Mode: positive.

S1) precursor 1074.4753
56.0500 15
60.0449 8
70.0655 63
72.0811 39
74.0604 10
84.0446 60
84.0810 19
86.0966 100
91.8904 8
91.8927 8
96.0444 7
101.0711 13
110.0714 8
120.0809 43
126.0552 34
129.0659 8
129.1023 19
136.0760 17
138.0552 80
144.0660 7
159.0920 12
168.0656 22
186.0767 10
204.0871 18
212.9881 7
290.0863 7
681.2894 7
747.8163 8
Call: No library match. No confident formula. Low-mass fragments fit 168.0656 C8H10NO3+, 159.0920 C10H11N2+, 144.0660 C6H10NO3+, 138.0552 C7H8NO2+, 136.0760 C8H10NO+, 129.1023 C6H13N2O+, 129.0659 C5H9N2O2+, 126.0552 C6H8NO2+, 120.0809 C8H10N+, 110.0714 C5H8N3+, 101.0711 C4H9N2O+, 96.0444 C5H6NO+, 86.0966 C5H12N+, 84.0810 C5H10N+, 84.0446 C4H6NO+, 74.0604 C3H8NO+, 72.0811 C4H10N+, 70.0655 C4H8N+, 60.0449 C2H6NO+, 56.0500 C3H6N+. Often a marker: 136.0760 (tyrosine immonium), 120.0809 (phenylalanine immonium), 86.0966 (leucine or isoleucine immonium); isomers are possible. Retention time: 283 s.

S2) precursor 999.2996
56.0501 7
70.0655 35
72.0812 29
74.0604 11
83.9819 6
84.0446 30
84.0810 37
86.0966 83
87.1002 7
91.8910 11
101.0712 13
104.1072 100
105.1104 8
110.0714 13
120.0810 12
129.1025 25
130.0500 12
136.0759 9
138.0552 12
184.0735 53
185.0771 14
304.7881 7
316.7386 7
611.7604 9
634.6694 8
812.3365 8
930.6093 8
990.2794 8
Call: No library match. No confident formula. Low-mass fragments fit 138.0552 C7H8NO2+, 136.0759 C8H10NO+, 130.0500 C5H8NO3+, 129.1025 C6H13N2O+, 120.0810 C8H10N+, 110.0714 C5H8N3+, 104.1072 C5H14NO+, 101.0712 C4H9N2O+, 86.0966 C5H12N+, 84.0810 C5H10N+, 84.0446 C4H6NO+, 74.0604 C3H8NO+, 72.0812 C4H10N+, 70.0655 C4H8N+, 56.0501 C3H6N+. Often a marker: 104.1072 (choline), 84.0810 (lysine or pipecolate immonium), 84.0446 (glutamate or glutamine fragment); isomers are possible. Retention time: 294 s.

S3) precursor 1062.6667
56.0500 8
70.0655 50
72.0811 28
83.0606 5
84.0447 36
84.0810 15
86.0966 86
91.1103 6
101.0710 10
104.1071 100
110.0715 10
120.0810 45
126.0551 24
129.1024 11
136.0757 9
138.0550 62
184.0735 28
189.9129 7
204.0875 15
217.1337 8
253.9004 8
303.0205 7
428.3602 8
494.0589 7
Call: Tentative composition C48H89N13NaO12+. (p = 0.65). Retention time: 297 s.
Fragment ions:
- 428.3602: C22H46N5O3+
- 217.1337: C13H17N2O+
- 184.0735: C10H11NNaO+
- 138.0550: C7H8NO2+
- 136.0757: C8H10NO+
- 129.1024: C6H13N2O+
- 126.0551: C6H8NO2+
- 120.0810: C8H10N+
- 110.0715: C5H8N3+
- 104.1071: C5H14NO+
- 101.0710: C4H9N2O+
- 86.0966: C5H12N+
- 84.0810: C5H10N+
- 84.0447: C4H6NO+
- 83.0606: C4H7N2+
- 72.0811: C4H10N+
- 70.0655: C4H8N+
- 56.0500: C3H6N+

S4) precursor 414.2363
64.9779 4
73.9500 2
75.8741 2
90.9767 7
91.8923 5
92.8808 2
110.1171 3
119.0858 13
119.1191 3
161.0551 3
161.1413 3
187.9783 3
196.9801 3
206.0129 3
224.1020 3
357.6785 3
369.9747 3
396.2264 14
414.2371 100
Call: Tentative composition C21H33N3NaO4+. This ion alone may not settle the call. Retention time: 301 s.

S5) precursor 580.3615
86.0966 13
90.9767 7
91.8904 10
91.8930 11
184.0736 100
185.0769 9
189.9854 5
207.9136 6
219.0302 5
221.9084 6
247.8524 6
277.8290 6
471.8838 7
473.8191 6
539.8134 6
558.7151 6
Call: Tentative composition C28H55NO9P+. (p = 0.77). Retention time: 323 s.
Fragment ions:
- 184.0736: C5H15NO4P+
- 86.0966: C5H12N+

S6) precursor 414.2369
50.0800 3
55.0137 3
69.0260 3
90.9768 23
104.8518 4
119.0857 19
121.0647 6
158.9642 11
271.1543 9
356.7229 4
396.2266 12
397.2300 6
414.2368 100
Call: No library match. No confident formula. Losses from the precursor: H2O to 396.2266. Low-mass fragments fit 121.0647 C8H9O+, 119.0857 C9H11+. Retention time: 346 s.

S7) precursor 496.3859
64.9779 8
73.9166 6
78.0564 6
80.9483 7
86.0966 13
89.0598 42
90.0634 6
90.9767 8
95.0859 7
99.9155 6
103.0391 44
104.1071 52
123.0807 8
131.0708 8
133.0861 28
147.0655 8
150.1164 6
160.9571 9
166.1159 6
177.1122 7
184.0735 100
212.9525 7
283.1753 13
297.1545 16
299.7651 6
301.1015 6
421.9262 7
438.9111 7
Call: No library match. No confident formula. Low-mass fragments fit 147.0655 C6H11O4+, 133.0861 C6H13O3+, 131.0708 C6H11O3+, 123.0807 C8H11O+, 104.1071 C5H14NO+, 103.0391 C4H7O3+, 95.0859 C7H11+, 89.0598 C4H9O2+, 86.0966 C5H12N+. Often a marker: 133.0861 (polyethylene glycol unit), 104.1071 (choline), 89.0598 (polyethylene glycol unit); isomers are possible. Retention time: 366 s.

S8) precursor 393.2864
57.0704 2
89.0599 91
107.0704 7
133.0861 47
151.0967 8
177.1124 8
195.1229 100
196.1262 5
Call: Tentative composition C21H37N4O3+. This spectrum alone may not be enough to confirm it. (p = 0.62). Retention time: 370 s.
Possible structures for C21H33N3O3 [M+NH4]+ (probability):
- CC(C)(C)C(=O)Nc1cc(NC(=O)C(C)(C)C)cc(NC(=O)C(C)(C)C)c1 (37%)
- none of these (63%)
Fragment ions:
- 107.0704: C4H11O3+

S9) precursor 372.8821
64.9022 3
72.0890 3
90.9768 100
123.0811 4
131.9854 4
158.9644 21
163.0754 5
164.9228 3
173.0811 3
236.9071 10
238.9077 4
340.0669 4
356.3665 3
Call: Likely inorganic or metal-containing ion. (p = 0.80). Retention time: 370 s.

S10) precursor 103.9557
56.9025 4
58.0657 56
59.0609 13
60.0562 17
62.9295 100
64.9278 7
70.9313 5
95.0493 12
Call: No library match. No confident formula. Retention time: 383 s.

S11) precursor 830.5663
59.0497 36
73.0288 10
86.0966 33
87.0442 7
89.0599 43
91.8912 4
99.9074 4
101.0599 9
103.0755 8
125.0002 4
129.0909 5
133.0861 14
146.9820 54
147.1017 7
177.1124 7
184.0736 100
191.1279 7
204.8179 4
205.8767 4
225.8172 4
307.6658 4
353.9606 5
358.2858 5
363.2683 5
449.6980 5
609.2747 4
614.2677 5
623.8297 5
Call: Tentative composition C46H82NNaO8P+. This scan alone may not settle the call. (p = 0.82). Retention time: 403 s.
Fragment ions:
- 363.2683: C26H35O+
- 191.1279: C9H19O4+
- 147.1017: C7H15O3+
- 146.9820: C2H5NaO4P+
- 129.0909: C7H13O2+
- 103.0755: C5H11O2+
- 101.0599: C5H9O2+
- 87.0442: C4H7O2+
- 86.0966: C5H12N+
- 73.0288: C3H5O2+
- 59.0497: C3H7O+

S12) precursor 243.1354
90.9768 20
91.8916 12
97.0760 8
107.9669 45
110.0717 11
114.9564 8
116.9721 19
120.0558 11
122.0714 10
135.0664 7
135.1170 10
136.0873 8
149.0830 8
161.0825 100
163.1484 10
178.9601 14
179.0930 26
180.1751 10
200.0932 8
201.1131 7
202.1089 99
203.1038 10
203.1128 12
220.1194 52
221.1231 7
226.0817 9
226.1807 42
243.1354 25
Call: Ion formula C12H15N6+; adduct and structure open. This ion alone may not settle the call. Retention time: 446 s.

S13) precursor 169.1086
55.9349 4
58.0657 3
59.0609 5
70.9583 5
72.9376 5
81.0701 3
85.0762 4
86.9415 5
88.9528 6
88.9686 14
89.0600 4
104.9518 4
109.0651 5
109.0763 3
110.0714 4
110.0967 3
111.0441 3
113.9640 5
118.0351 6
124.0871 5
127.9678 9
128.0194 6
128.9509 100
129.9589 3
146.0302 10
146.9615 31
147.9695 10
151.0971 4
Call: Ion formula C7H13N4O+; adduct and structure open. This scan alone may not settle the call. Much of the strong signal is not assigned to this ion. Retention time: 492 s.

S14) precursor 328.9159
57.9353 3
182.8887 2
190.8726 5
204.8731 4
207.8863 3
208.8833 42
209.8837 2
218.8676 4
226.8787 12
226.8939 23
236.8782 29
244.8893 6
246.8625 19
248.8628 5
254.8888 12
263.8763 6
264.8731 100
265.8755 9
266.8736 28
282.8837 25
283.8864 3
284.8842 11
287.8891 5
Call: Likely inorganic or metal-containing ion. (p = 0.80). Retention time: 493 s.

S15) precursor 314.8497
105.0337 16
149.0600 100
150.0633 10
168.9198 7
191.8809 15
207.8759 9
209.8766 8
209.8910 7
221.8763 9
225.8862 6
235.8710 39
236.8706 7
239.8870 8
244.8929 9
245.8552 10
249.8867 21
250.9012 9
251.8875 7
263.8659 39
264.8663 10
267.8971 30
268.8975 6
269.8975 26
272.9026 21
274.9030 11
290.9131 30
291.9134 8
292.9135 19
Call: Likely inorganic or metal-containing ion. (p = 0.80). Retention time: 494 s.

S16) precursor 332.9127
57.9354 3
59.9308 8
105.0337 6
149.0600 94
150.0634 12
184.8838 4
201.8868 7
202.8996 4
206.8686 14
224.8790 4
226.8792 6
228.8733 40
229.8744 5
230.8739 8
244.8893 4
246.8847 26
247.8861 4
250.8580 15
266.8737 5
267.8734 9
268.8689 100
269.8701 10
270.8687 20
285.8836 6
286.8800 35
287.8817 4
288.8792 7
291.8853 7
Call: Likely inorganic or metal-containing ion. (p = 0.80). Retention time: 495 s.

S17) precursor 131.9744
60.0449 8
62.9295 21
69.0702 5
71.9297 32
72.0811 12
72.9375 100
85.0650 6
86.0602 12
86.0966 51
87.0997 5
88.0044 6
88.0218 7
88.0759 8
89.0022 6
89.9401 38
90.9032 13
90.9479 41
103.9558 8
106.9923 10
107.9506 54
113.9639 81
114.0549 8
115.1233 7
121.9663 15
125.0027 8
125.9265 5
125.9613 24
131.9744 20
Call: Probably not a sample metabolite as such: iron adduct ion, FeC2H6NO2+. (p = 0.97). Retention time: 567 s.

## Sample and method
Source: Mus musculus
MS platform: Q Exactive
This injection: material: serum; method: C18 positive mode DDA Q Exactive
Project: Maternal Infant Mouse Antibiotics
MassIVE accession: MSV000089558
